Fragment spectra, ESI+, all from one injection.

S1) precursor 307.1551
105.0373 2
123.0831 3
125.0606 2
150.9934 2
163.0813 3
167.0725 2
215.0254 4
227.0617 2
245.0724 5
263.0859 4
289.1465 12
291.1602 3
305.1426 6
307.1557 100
Ion formula probably C15H24NaO5+. This scan alone may not settle the call. Retention 214 s.

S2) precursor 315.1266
105.0347 37 C7H5O+
106.0387 3
107.0499 14 C7H7O+
133.0665 4
149.0617 100 C9H9O2+
150.0652 10
211.0791 4
Likely Diethylene glycol dibenzoate, O=C(OCCOCCOC(=O)c1ccccc1)c1ccccc1 or a close isomer (C18H18O5, [M+H]+). Retention 217 s.
Structure candidates for C18H18O5 [M+H]+, most likely first: Diethylene glycol dibenzoate, O=C(OCCOCCOC(=O)c1ccccc1)c1ccccc1 0.48; none of these 0.52

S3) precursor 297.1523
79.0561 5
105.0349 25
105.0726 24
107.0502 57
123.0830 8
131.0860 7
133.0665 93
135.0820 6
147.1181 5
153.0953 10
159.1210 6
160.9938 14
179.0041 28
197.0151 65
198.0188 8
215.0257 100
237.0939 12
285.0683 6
The ion is C19H21O3+. This scan alone may not settle the call. Some main peaks are unassigned, so the spectrum may be mixed. Retention 221 s.

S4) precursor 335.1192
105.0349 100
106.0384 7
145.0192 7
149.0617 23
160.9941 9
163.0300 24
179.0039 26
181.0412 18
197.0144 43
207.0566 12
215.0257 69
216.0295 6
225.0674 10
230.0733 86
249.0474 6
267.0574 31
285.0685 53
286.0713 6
Losses from the precursor: C5H8 to 267.0574. Candidate ion formulas, none certain: C15H19N4O3S+ (score 0.09, explains 95%). Retention 225 s.

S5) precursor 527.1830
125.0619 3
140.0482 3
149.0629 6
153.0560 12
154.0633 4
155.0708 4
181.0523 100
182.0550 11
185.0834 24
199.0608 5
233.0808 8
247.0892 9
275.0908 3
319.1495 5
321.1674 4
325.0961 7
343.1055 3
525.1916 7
Ion formula probably C24H31O13+. This scan alone may not settle the call. Some main peaks are unassigned, so the spectrum may be mixed. Retention 225 s.

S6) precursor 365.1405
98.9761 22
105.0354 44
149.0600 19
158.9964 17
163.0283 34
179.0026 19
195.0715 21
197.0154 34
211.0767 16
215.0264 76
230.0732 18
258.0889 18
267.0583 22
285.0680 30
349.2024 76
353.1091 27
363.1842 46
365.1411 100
Ion formula probably C20H22NaO5+. This scan alone may not settle the call. Some main peaks are unassigned, so the spectrum may be mixed. Retention 226 s.

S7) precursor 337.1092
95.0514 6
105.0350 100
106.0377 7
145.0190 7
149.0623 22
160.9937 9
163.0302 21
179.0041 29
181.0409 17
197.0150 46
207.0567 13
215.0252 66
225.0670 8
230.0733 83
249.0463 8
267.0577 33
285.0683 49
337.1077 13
Ion formula probably C18H18NaO5+. This scan alone may not settle the call. Some main peaks are unassigned, so the spectrum may be mixed. Retention 226 s.

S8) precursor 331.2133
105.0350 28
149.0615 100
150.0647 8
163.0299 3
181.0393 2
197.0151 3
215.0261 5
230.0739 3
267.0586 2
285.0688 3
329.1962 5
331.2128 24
Candidate ion formulas, none certain: C18H27N4O2+ (score 0.48, explains 70%). Retention 229 s.

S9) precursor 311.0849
92.0507 21 C6H6N+
108.0457 38 C6H6NO+
109.0486 2
110.0612 3
125.0596 3
127.0519 4
141.0551 4
154.0632 11
155.0709 9 C8H11O3+
156.0137 42
156.0790 100
157.0163 3
157.0819 7
173.0608 7
218.0259 8
230.0827 4
245.1064 11 C12H13N4O2+
311.0849 19 C12H15N4O4S+ precursor
Tentatively Sulfadimethoxine, COc1cc(NS(=O)(=O)c2ccc(N)cc2)nc(OC)n1 (C12H14N4O4S, [M+H]+). Likely class: Benzene and substituted derivatives. This scan alone may not settle the call. Retention 231 s.
Structure candidates for C12H14N4O4S [M+H]+, most likely first: Sulfadimethoxine, COc1cc(NS(=O)(=O)c2ccc(N)cc2)nc(OC)n1 0.66; sulphamoprine, COc1cc(OC)nc(NS(=O)(=O)c2ccc(N)cc2)n1 0.08; Sulfadoxine, COc1ncnc(NS(=O)(=O)c2ccc(N)cc2)c1OC 0.04; none of these 0.22

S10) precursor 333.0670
105.0348 24 C7H5O+
149.0618 100
150.0653 10
179.0043 2
181.0413 2
197.0149 6
215.0269 10
230.0736 5 C10H13N3NaS+
267.0549 2
285.0694 5
331.2104 5
333.0675 4
Tentatively Sulfadimethoxine, COc1cc(NS(=O)(=O)c2ccc(N)cc2)nc(OC)n1 (C12H14N4O4S, [M+Na]+). Another ion of the same compound would help confirm this. Retention 231 s.

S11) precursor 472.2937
80.0563 17
87.0466 18
89.0607 100 C4H9O2+
102.0687 37
124.0819 29
133.0882 94
149.0614 19 C9H9O2+
177.1134 21 C8H17O4+
233.0805 39 C13H13O4+
261.1140 26
263.0899 33
263.1279 15
265.1454 27 C15H21O4+
267.0606 18
285.0667 26
295.0533 19
313.0621 15
469.2758 14
Ion formula probably C24H42NO8+. This scan alone may not settle the call. Retention 232 s.

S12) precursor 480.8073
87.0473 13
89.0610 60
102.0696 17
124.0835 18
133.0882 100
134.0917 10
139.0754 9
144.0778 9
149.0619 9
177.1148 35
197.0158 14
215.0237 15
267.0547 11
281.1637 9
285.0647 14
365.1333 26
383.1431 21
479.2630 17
Low-mass fragments fit 89.0610 C4H9O2+. Commonly read as 89.0610 (polyethylene glycol unit), though other structures fit. Retention 232 s.

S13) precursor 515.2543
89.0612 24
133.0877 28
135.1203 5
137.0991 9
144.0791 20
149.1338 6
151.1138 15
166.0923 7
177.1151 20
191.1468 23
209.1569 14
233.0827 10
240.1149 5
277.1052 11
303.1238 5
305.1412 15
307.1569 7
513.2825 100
Ion formula probably C25H39O11+. Retention 234 s.

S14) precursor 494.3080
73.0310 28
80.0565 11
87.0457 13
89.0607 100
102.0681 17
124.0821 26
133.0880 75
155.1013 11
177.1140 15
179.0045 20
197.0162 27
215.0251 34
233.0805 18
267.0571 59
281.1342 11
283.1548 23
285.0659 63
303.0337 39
Low-mass fragments fit 89.0607 C4H9O2+, 87.0457 C4H7O2+. Commonly read as 89.0607 (polyethylene glycol unit), though other structures fit. Retention 235 s.

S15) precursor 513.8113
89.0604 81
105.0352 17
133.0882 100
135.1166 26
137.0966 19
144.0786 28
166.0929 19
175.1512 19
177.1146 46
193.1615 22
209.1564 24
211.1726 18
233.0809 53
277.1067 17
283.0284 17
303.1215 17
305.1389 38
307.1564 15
Low-mass fragments fit 89.0604 C4H9O2+. Commonly read as 89.0604 (polyethylene glycol unit), though other structures fit. Retention 235 s.

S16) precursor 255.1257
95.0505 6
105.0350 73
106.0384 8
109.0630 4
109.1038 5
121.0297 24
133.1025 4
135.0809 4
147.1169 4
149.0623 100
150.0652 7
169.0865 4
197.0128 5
The ion is C13H19O5+. Some main peaks are unassigned, so the spectrum may be mixed. Retention 236 s.

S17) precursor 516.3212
73.0285 17 C3H5O2+
80.0555 10
87.0450 10 C4H7O2+
89.0596 52 C4H9O2+
102.0686 19
105.0355 8 C7H5O+
124.0816 21
133.0869 71 C6H13O3+
177.1148 22
215.0270 10
233.0801 25 C13H13O4+
277.1032 11
305.1021 10
305.1407 100
306.1451 24
307.1575 13
309.1375 11
513.2820 9
Ion formula probably C26H46NO9+. This scan alone may not settle the call. Retention 238 s.

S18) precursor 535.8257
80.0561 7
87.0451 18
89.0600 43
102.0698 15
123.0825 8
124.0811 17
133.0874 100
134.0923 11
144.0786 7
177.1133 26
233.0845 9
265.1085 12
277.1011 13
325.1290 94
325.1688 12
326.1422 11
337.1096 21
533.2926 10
Low-mass fragments fit 123.0825 C8H11O+, 89.0600 C4H9O2+, 87.0451 C4H7O2+. Commonly read as 89.0600 (polyethylene glycol unit), though other structures fit. Retention 238 s.

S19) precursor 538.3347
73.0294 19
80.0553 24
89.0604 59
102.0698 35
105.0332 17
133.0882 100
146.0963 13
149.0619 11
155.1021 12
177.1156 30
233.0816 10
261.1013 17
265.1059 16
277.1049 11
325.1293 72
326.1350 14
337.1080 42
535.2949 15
Low-mass fragments fit 89.0604 C4H9O2+, 73.0294 C3H5O2+. Commonly read as 89.0604 (polyethylene glycol unit), though other structures fit. Retention 240 s.

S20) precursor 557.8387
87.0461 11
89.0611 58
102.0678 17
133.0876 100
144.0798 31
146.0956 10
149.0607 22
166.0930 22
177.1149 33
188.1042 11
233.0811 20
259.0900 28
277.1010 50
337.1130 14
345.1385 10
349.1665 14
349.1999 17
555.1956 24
Low-mass fragments fit 89.0611 C4H9O2+, 87.0461 C4H7O2+. Commonly read as 89.0611 (polyethylene glycol unit), though other structures fit. Retention 240 s.

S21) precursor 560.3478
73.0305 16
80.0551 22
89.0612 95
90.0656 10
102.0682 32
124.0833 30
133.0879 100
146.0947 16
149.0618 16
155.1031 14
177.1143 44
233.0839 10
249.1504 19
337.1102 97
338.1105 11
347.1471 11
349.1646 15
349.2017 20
Low-mass fragments fit 89.0612 C4H9O2+, 73.0305 C3H5O2+. Commonly read as 89.0612 (polyethylene glycol unit), though other structures fit. Retention 242 s.

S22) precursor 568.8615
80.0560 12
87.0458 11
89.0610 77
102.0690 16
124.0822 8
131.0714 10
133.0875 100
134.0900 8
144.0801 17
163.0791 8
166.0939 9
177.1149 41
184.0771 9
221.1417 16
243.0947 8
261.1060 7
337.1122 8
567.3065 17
Low-mass fragments fit 89.0610 C4H9O2+, 87.0458 C4H7O2+. Commonly read as 89.0610 (polyethylene glycol unit), though other structures fit. Retention 242 s.

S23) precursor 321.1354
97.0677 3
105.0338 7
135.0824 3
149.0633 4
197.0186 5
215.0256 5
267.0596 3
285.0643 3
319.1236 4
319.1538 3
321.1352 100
Ion formula probably C17H21O6+. This scan alone may not settle the call. Retention 243 s.

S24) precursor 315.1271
98.9768 2
105.0349 33 C7H5O+
106.0381 3
107.0501 5 C7H7O+
149.0616 100 C9H9O2+
150.0651 10
Likely Diethylene glycol dibenzoate, O=C(OCCOCCOC(=O)c1ccccc1)c1ccccc1 or a close isomer (C18H18O5, [M+H]+). Retention 244 s.
Structure candidates for C18H18O5 [M+H]+, most likely first: Diethylene glycol dibenzoate, O=C(OCCOCCOC(=O)c1ccccc1)c1ccccc1 0.48; none of these 0.52

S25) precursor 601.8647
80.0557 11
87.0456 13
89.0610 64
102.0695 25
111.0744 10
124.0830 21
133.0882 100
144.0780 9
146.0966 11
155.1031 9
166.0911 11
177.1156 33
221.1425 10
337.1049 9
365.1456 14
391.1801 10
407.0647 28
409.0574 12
Low-mass fragments fit 89.0610 C4H9O2+, 87.0456 C4H7O2+. Commonly read as 89.0610 (polyethylene glycol unit), though other structures fit. Retention 245 s.

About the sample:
Organism: Homo sapiens
Mass spectrometer: maXis
Preparation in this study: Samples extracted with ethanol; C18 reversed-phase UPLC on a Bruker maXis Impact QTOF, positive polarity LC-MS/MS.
Material: oral cavity swab
Clinical group: healthy late preterm infant
Method: C18 RP-UPLC maXis Impact positive mode
Keywords: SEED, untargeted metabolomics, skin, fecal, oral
